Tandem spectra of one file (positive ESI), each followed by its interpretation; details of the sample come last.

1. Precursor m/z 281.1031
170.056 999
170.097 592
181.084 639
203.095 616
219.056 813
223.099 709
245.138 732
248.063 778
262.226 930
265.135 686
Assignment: Best ion formula, uncertain: C14H17O6+. A better scan would help confirm this. Much of the strong signal is not assigned to this ion. RT 2.3 min.

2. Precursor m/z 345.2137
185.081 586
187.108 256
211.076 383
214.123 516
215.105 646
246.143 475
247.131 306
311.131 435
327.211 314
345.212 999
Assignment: C15H29N4O5+; most likely C15H28N4O5 as [M+H]+. No structure assigned. A better scan would help confirm this. RT 2.3 min.
Peak assignments: m/z 187.108 C8H15N2O3+; m/z 214.123 C14H16NO+; m/z 246.143 C10H20N3O4+; m/z 345.212 precursor

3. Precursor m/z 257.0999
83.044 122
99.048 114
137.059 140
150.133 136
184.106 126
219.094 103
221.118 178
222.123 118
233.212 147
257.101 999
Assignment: Best ion formula, uncertain: C11H14N4NaO2+. RT 2.3 min.

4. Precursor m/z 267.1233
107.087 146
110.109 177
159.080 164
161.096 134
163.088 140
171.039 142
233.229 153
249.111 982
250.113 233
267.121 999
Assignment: C14H19O5+; most likely C14H18O5 as [M+H]+. No structure assigned. A better scan would help confirm this. RT 2.3 min.
Peak assignments: m/z 107.087 C8H11+; m/z 159.080 C11H11O+; m/z 161.096 C11H13O+; m/z 249.111 C14H17O4+; m/z 267.121 precursor

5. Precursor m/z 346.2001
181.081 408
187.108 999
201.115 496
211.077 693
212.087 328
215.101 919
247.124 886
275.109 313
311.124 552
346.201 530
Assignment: Best ion formula, uncertain: C20H28NO4+. Much of the strong signal is not assigned to this ion. RT 2.3 min.

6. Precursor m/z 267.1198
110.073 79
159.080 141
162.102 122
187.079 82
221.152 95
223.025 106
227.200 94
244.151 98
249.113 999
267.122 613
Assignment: C14H19O5+; most likely C14H18O5 as [M+H]+. No structure assigned. A better scan would help confirm this. RT 2.3 min.
Peak assignments: m/z 159.080 C11H11O+; m/z 249.113 C14H17O4+; m/z 267.122 precursor

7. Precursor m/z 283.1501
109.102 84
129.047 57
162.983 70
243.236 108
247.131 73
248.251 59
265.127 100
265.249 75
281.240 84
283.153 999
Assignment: Neutral losses: 2 H2O to 247.131. RT 2.4 min.

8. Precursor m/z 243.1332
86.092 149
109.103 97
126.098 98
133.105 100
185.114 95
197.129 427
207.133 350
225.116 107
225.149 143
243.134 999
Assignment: C11H19N2O4+; most likely C11H18N2O4 as [M+H]+. No structure assigned. RT 2.4 min.

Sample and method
Sample origin: Homo sapiens
MS platform: maXis
Preparation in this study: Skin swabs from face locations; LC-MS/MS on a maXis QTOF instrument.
Material: facial skin swab
Treatment: Colgate facial cleanser
Time: day 14, 24 hours after use
Dataset: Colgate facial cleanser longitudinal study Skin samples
Keywords: Facial cleanser, skin, temporal
MassIVE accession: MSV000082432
